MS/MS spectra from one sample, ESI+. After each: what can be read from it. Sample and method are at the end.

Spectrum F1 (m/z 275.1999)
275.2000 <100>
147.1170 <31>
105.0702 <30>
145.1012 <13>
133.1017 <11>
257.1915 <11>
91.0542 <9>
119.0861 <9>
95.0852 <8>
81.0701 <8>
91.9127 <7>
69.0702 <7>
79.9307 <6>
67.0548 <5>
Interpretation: The ion is C18H27O2+. A better scan would help confirm this. Elutes at 3.6 min.
Peak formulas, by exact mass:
m/z 67.0548 C5H7+
m/z 69.0702 C5H9+
m/z 81.0701 C6H9+
m/z 91.0542 C7H7+
m/z 95.0852 C7H11+
m/z 105.0702 C8H9+
m/z 119.0861 C9H11+
m/z 133.1017 C10H13+
m/z 145.1012 C11H13+
m/z 147.1170 C11H15+
m/z 275.2000 C18H27O2+ (precursor)

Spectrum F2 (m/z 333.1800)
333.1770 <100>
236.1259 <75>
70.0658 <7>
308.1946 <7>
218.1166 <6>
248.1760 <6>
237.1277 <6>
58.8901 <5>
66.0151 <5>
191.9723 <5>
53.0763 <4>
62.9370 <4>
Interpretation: Likely formula C16H26N2O4 ([M+Na]+, ion C16H26N2NaO4+). Elutes at 3.5 min.
Peak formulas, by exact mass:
m/z 70.0658 C4H8N+
m/z 218.1166 C13H16NO2+
m/z 236.1259 C11H19NNaO3+ (C5H7NO lost)
m/z 333.1770 C16H26N2NaO4+ (precursor)

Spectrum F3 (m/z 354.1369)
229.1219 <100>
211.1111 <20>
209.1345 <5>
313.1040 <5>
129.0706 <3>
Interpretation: Tentative composition C17H24NO5S+. Elutes at 3.6 min.
Peak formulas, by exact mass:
m/z 211.1111 C15H15O+
m/z 229.1219 C15H17O2+

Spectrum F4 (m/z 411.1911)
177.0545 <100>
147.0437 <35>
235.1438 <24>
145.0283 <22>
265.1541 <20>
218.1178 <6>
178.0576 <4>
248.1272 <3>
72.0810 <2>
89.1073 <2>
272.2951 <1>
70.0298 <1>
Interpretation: [M+H]+ of C23H26N2O5, probably COc1cc(C=CC(=O)NCCCCNC(=O)C=Cc2ccc(O)cc2)ccc1O. Class: Cinnamic acids and derivatives. Elutes at 3.7 min.
Peak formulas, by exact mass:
m/z 145.0283 C9H5O2+
m/z 147.0437 C9H7O2+ coumaroyl acylium
m/z 177.0545 C10H9O3+ feruloyl acylium
m/z 218.1178 C13H16NO2+ (piece *CCCCNC(=O)C=Cc1ccc(O)cc1)
m/z 235.1438 C13H19N2O2+ (piece *NCCCCNC(=O)C=Cc1ccc(O)cc1)
m/z 265.1541 C14H21N2O3+
Possible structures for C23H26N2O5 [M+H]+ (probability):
COc1cc(C=CC(=O)NCCCCNC(=O)C=Cc2ccc(O)cc2)ccc1O 0.72
Coumaroyl feruloylputrescine, COc1cc(C=CC(=O)N(CCCCN)C(=O)C=Cc2ccc(O)cc2)ccc1O 0.04
something else 0.24

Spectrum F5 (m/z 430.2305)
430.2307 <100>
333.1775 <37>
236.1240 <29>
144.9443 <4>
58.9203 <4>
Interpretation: Likely formula C21H33N3O5 ([M+Na]+, ion C21H33N3NaO5+). A better scan would help confirm this. Elutes at 3.5 min.
Peak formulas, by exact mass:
m/z 236.1240 C8H18N3O5+
m/z 333.1775 C16H26N2NaO4+ (C5H7NO lost)
m/z 430.2307 C21H33N3NaO5+ (precursor)

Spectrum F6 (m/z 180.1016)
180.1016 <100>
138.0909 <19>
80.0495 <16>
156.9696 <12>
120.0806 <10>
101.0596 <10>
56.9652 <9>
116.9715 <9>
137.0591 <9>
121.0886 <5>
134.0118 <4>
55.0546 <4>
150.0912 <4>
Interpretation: Likely formula C10H14NO2 ([M]+, ion C10H14NO2+). Class: Pyridines and derivatives. Elutes at 3.7 min.
Peak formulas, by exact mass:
m/z 55.0546 C4H7+
m/z 80.0495 C5H6N+
m/z 101.0596 C5H9O2+ (C5H5N lost)
m/z 120.0806 C8H10N+ (C2H4O2 lost)
m/z 121.0886 C8H11N+•
m/z 137.0591 C8H9O2+ (C2H5N lost)
m/z 138.0909 C8H12NO+ (C2H2O lost)
m/z 150.0912 C9H12NO+ (CH2O lost)
m/z 180.1016 C10H14NO2+ (precursor)
Possible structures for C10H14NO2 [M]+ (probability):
CC(=O)OCCC[n+]1ccccc1 (in silico) 0.18
something else 0.82

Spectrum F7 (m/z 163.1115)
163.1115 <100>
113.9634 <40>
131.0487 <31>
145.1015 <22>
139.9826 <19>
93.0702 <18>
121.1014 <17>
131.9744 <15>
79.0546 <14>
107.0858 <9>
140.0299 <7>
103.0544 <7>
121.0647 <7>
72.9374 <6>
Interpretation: The ion is C11H15O+. Elutes at 3.5 min.

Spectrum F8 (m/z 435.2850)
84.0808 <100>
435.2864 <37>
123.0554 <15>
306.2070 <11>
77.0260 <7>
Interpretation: The ion is C24H39N2O5+. A better scan would help confirm this. Elutes at 3.8 min.
Peak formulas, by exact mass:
m/z 84.0808 C5H10N+
m/z 123.0554 C6H7N2O+
m/z 306.2070 C18H28NO3+
m/z 435.2864 C24H39N2O5+ (precursor)

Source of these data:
Species: Mus musculus
Instrument: Q Exactive
Preparation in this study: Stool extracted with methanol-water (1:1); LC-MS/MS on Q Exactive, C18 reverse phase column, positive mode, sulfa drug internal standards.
Run details: material: stool; latitude and longitude as deposited: 42.06 N, 87.67 W; treatment: MV; time: pre sleep deprivation; sleep: ad libitum; extract: methanol-water (1:1); method: C18 reverse phase, positive mode, Q Exactive; strain: C57BL/6N
Dataset: ONR Primary - Stool
